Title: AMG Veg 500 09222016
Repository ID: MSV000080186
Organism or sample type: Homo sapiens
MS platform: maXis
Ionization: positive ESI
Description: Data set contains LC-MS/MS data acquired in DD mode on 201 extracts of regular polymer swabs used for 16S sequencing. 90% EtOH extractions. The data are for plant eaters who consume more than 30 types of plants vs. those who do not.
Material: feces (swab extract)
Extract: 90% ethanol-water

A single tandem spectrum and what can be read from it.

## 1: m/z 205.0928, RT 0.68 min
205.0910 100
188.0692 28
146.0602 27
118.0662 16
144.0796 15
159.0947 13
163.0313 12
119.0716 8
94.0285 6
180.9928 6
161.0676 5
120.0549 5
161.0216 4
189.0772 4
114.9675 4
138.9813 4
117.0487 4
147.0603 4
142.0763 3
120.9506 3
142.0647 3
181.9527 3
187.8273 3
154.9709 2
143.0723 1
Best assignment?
Not annotated.
